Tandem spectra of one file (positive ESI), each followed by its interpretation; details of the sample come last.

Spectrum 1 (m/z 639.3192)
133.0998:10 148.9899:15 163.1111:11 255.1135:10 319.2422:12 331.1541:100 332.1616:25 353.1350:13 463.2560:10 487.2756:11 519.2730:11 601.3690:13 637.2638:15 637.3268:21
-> No confident match or formula. Eluted at 5.3 min.

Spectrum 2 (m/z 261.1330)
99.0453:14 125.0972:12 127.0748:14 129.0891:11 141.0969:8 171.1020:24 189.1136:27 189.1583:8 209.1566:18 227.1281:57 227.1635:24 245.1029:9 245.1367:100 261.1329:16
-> Candidate ion formulas, none certain: C12H21O6+ (score 0.87, explains 56%). If right, neutral C12H20O6, [M+H]+. Under C12H21O6+: fragment formulas: 245.1029 C11H17O6+, 189.1136 C9H17O4+, 171.1020 C9H15O3+, 127.0748 C7H11O2+, 125.0972 C8H13O+, 99.0453 C5H7O2+. Mass differences fit C5H8O4 to 129.0891. Eluted at 3.0 min.

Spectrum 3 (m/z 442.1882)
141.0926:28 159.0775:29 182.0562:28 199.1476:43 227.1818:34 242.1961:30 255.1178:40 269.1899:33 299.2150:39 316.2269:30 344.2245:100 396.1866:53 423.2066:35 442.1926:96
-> Mass differences fit CH2O2 to 396.1866. Eluted at 2.4 min.

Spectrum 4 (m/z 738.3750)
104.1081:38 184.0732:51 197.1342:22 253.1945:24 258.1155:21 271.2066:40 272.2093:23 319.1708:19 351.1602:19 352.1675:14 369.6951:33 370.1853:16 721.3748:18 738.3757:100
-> Fragments with one fitting formula: 104.1081 C5H14NO+. Commonly read as 104.1081 (choline), though other structures fit. Eluted at 4.0 min.

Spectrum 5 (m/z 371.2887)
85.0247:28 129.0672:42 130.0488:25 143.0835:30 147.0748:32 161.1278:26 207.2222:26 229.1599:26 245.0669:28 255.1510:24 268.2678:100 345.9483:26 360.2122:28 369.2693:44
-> Fragments with one fitting formula: 147.0748 C5H11N2O3+. Eluted at 5.7 min.

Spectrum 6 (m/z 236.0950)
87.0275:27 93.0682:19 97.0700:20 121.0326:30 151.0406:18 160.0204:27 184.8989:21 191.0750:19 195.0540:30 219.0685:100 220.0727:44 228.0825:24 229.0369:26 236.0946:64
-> Mass differences fit NH3 to 219.0685, CH3NO to 191.0750. Eluted at 1.8 min.

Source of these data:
Species: Homo sapiens
Mass spectrometer: maXis
Time: Week 10
Method: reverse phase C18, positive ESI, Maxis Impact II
Material: skin swab, armpit
Clinical group: healthy
Title: Lululemon clothes study
